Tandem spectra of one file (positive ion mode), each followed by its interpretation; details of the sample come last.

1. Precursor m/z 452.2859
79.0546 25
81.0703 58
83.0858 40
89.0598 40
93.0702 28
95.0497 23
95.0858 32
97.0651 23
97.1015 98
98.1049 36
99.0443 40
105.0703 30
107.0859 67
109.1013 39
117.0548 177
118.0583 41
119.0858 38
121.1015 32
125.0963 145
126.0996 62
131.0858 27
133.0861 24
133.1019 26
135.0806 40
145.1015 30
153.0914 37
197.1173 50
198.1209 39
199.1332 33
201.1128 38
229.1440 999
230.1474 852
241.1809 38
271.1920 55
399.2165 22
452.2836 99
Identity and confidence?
By mass alone: 125.0963 C8H13O+, 117.0548 C5H9O3+, 107.0859 C8H11+, 97.1015 C7H13+, 81.0703 C6H9+. Retention 9.0 min.

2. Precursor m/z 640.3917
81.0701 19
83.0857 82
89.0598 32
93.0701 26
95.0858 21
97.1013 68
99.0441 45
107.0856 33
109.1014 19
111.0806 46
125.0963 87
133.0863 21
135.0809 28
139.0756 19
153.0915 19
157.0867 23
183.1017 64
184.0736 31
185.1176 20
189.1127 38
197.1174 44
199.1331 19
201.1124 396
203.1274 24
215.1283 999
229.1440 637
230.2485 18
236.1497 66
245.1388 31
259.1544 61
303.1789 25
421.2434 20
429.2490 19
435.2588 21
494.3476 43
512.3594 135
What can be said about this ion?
Fragment formulas: 229.1440 C12H21O4+, 215.1283 C11H19O4+, 201.1124 C10H17O4+. Best ion formula, uncertain: C30H58NO13+. (p = 0.56). Retention 9.5 min.

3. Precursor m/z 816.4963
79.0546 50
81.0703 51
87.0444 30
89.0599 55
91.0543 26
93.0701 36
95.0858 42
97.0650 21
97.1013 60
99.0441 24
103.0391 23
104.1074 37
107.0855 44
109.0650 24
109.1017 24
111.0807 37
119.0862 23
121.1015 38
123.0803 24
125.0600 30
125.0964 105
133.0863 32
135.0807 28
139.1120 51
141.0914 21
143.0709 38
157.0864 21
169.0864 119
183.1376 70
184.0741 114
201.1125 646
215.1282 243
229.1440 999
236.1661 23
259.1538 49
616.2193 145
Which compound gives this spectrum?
By mass alone: 169.0864 C9H13O3+, 125.0964 C8H13O+, 97.1013 C7H13+, 89.0599 C4H9O2+, 81.0703 C6H9+. Retention 9.9 min.

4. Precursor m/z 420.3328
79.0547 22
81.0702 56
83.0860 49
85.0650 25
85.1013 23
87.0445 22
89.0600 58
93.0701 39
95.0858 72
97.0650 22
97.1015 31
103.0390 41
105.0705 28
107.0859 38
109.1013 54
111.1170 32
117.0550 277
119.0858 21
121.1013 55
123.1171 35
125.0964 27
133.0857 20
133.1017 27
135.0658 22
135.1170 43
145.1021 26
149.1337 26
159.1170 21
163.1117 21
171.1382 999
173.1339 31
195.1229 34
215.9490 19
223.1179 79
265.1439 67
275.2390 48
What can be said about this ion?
Fragments: 223.1179 C9H19O6+, 171.1382 C10H19O2+, 121.1013 C9H13+, 117.0550 C5H9O3+, 95.0858 C7H11+, 81.0702 C6H9+. Ion C22H46NO6+, likely [M+NH4]+ of C22H42O6; structure open. (p = 0.90). Retention 11.2 min.

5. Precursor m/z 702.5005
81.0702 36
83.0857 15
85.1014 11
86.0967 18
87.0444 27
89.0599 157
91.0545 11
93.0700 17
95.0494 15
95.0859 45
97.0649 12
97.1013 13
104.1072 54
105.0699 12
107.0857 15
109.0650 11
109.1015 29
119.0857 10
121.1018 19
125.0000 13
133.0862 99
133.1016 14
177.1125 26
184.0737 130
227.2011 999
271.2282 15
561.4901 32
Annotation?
Peaks explained: 227.2011 C14H27O2+, 89.0599 C4H9O2+. [M+NH4]+ of C34H68O13; a weak lead is CCCCCCCCCCCC(=O)OCCOCCOCCOCCOCCOCCOCCOCCOCCOCCOCCO or something close to it. Class: Fatty Acyls. (p = 0.67). Retention 10.6 min.
Possible structures for C34H68O13 [M+NH4]+ (probability): 0.67 CCCCCCCCCCCC(=O)OCCOCCOCCOCCOCCOCCOCCOCCOCCOCCOCCO | 0.33 not listed

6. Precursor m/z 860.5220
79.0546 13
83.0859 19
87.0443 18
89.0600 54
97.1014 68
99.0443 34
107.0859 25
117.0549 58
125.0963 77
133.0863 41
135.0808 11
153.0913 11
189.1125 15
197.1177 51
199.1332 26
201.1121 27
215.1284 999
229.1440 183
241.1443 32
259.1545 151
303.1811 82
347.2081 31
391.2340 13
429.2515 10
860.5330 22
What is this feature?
Peaks explained: 259.1545 C13H23O5+, 229.1440 C12H21O4+, 215.1284 C11H19O4+. Ion C40H78NO18+, likely [M+NH4]+ of C40H74O18; structure open. (p = 0.79). Retention 8.9 min.
Possible structures for C40H74O18 [M+NH4]+ (probability): 0.16 O=C(O)CCCCCCCC(=O)OCCOCCOCCOCCOCCOCCOCCOCCOCCOCCOCCOC(=O)CCCCCCCC(=O)O (in silico) | 0.84 not listed

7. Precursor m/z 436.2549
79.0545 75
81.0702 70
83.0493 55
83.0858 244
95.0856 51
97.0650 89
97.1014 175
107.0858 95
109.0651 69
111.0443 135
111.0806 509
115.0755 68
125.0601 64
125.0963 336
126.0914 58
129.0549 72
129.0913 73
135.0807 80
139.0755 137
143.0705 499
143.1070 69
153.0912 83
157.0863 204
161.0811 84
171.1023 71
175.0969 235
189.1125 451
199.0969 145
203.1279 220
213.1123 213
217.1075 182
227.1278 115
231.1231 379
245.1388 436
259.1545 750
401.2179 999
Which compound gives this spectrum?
Peaks explained: 401.2179 C20H33O8+, 259.1545 C13H23O5+, 143.0705 C7H11O3+, 111.0806 C7H11O+. Best ion formula, uncertain: C20H38NO9+. Retention 9.2 min.

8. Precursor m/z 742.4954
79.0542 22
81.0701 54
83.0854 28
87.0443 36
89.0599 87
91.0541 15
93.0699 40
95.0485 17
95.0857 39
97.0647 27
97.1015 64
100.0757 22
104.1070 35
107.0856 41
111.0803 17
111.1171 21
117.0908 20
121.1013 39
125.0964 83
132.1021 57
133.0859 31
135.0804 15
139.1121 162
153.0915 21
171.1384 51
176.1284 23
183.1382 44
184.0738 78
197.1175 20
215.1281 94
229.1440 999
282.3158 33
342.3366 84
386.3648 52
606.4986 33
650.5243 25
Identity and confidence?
Candidate ion formulas, none certain: C36H72NO14+ (score 0.66, explains 93%). Assuming C36H72NO14+: fragment formulas: 342.3366 C21H44NO2+, 229.1440 C12H21O4+, 215.1281 C11H19O4+, 139.1121 C9H15O+, 125.0964 C8H13O+, 89.0599 C4H9O2+. Retention 10.4 min.

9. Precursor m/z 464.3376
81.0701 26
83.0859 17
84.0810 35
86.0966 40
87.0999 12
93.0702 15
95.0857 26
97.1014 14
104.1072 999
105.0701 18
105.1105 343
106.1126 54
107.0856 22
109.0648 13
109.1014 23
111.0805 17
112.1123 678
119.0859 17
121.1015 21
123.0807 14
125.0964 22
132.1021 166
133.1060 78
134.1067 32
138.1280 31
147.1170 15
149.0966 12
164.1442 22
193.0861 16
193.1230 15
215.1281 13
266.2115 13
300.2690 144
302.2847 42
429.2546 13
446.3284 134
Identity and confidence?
Mass differences fit H2O to 446.3284. By mass alone: 132.1021 C6H14NO2+, 112.1123 C7H14N+, 104.1072 C5H14NO+. Commonly read as 104.1072 (choline), though other structures fit. Retention 10.0 min.

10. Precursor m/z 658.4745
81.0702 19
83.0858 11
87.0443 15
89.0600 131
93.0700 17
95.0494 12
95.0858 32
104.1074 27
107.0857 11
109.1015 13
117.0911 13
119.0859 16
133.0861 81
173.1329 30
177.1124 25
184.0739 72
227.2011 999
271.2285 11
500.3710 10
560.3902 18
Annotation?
Main product ions: 227.2011 C14H27O2+, 89.0600 C4H9O2+. [M+NH4]+ of C32H64O12; probably CCCCCCCCCCCC(=O)OCCOCCOCCOCCOCCOCCOCCOCCOCCOCCO or a near isomer. Class: Fatty Acyls. (p = 0.74). Retention 10.6 min.
Possible structures for C32H64O12 [M+NH4]+ (probability): 0.74 CCCCCCCCCCCC(=O)OCCOCCOCCOCCOCCOCCOCCOCCOCCOCCO | 0.26 not listed

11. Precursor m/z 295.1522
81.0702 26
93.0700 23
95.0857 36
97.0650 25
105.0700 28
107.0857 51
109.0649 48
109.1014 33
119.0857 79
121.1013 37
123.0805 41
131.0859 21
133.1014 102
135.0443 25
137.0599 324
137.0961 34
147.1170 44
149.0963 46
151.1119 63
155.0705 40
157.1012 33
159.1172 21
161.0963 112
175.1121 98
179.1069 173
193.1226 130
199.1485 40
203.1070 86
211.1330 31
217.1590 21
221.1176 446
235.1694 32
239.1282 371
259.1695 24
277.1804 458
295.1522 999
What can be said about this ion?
Ion C14H24NaO5+, likely [M+Na]+ of C14H24O5; structure open. Another ion of the same compound would help confirm this. (p = 0.86). Retention 9.1 min.

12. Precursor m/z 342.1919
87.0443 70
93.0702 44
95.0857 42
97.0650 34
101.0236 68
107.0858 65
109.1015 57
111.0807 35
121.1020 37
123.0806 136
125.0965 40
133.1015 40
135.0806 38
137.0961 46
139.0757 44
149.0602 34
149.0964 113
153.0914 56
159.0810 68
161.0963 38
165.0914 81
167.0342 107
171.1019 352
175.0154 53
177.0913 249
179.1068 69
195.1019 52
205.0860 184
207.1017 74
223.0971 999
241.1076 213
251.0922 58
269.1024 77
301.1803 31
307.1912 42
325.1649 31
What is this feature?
Peaks explained: 241.1076 C12H17O5+, 223.0971 C12H15O4+, 177.0913 C11H13O2+, 171.1019 C9H15O3+, 149.0964 C10H13O+, 123.0806 C8H11O+. Ion C17H28NO6+, likely [M+NH4]+ of C17H24O6; structure open. (p = 0.89). Retention 8.9 min.

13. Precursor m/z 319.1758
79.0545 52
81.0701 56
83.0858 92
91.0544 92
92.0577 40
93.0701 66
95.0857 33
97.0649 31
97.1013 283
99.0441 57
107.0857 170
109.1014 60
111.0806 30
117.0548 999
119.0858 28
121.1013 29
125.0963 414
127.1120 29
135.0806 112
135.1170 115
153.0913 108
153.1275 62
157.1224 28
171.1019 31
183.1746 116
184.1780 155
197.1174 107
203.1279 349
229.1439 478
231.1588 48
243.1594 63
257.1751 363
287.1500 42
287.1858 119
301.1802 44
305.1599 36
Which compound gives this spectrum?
Peaks explained: 257.1751 C14H25O4+, 229.1439 C12H21O4+, 125.0963 C8H13O+, 117.0548 C5H9O3+. Ion C15H27O7+, likely [M+H]+ of C15H26O7; structure open. (p = 0.82). Retention 9.1 min.

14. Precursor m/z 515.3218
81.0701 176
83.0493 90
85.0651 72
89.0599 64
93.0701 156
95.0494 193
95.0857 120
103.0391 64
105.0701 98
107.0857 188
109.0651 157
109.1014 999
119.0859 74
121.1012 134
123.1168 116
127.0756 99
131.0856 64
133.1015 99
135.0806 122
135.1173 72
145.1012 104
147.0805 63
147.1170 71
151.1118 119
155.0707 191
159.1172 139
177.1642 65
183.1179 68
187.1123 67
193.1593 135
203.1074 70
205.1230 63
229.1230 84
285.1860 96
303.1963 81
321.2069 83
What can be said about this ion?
Ion C27H47O9+, likely [M+H]+ of C27H46O9; structure open. Another ion of the same compound would help confirm this. (p = 0.77). Retention 9.7 min.

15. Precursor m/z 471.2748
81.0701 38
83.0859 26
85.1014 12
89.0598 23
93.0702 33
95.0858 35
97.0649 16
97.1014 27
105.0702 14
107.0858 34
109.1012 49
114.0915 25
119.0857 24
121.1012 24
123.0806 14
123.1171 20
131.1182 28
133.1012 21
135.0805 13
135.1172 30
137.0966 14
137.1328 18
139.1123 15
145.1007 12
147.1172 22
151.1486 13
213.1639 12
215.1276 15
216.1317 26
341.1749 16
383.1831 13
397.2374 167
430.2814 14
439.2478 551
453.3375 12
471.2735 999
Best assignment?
Fragment formulas: 439.2478 C27H35O5+, 397.2374 C25H33O4+. Best ion formula, uncertain: C28H39O6+. (p = 0.78). Retention 11.2 min.

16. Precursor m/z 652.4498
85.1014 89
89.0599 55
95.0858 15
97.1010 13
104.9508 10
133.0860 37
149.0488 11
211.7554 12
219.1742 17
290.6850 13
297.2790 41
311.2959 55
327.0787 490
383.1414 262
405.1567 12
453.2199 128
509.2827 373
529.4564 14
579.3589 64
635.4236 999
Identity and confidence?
Mass differences fit NH3 to 635.4236. By mass alone: 89.0599 C4H9O2+, 85.1014 C6H13+. Retention 13.0 min.

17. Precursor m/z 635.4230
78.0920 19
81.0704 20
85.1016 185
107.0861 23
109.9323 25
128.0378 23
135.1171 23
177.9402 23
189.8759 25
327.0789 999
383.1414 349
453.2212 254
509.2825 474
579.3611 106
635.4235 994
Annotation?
Mass differences fit C4H8 to 579.3611. By mass alone: 85.1016 C6H13+. Retention 13.0 min.

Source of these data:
Source given for the study: environmental samples
Mass spectrometer: Q Exactive
Sample: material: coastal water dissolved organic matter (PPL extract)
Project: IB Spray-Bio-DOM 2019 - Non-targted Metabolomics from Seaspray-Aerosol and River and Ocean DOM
